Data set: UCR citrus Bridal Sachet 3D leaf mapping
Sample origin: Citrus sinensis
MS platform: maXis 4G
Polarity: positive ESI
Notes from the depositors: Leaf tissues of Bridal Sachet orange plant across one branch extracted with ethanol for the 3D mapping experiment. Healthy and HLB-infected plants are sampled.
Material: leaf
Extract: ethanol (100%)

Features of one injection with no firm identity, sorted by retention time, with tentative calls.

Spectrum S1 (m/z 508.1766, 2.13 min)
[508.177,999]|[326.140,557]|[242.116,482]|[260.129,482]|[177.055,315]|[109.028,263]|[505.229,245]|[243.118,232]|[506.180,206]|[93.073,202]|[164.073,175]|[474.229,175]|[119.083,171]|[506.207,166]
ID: C24H30NO11+; most likely C24H29NO11 as [M+H]+. No structure assigned. A better scan would help confirm this. (p = 0.83).
Fragment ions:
109.028: C6H5O2+
177.055: C10H9O3+
242.116: C15H16NO2+
260.129: C15H18NO3+
326.140: C19H20NO4+
508.177: precursor

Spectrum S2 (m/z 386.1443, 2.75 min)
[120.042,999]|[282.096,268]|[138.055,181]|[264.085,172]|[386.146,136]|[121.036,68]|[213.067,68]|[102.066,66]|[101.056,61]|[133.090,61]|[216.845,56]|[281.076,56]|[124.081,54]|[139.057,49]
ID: C17H24NO9+; most likely C17H23NO9 as [M+H]+. No structure assigned. Class: Benzene and substituted derivatives. (p = 0.83).
Fragment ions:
120.042: C7H6NO+
138.055: C7H8NO2+
264.085: C13H14NO5+
282.096: C13H16NO6+
386.146: precursor

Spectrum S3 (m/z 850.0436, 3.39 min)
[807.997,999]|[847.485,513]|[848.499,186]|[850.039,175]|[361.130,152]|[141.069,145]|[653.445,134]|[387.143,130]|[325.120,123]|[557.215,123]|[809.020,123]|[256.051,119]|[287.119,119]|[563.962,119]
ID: Mass differences fit C3H6 to 807.997. Low-mass fragments fit 141.069 C11H9+.

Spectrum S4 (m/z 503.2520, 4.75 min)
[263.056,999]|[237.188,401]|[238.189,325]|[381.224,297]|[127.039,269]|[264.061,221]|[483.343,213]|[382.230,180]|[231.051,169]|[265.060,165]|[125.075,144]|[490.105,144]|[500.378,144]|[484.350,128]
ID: Not annotated.

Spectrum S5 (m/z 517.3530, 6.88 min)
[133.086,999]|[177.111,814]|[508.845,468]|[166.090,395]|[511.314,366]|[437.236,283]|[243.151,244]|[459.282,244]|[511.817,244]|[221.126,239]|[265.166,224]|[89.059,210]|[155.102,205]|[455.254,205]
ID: Low-mass fragments fit 89.059 C4H9O2+. Possible markers: 89.059 (polyethylene glycol unit).

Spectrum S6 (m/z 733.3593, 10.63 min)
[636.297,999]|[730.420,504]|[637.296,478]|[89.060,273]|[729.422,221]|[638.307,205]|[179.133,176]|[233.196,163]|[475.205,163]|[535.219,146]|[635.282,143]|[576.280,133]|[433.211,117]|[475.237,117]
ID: Low-mass fragments fit 89.060 C4H9O2+. Possible markers: 89.060 (polyethylene glycol unit).

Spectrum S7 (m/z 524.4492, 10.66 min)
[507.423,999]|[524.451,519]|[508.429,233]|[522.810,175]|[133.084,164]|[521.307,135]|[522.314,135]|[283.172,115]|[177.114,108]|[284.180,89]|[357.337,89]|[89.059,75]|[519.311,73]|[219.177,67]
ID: C28H62NO7+; most likely C28H58O7 as [M+NH4]+. No structure assigned. A better scan would help confirm this. (p = 0.93).
Fragment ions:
283.172: C12H27O7+
507.423: C28H59O7+ (loss of NH3)
524.451: precursor
Chance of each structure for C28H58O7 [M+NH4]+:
CCCCCCCCCCCCCCCCOCCOCCOCCOCCOCCOCCO 47%
none of these 53%
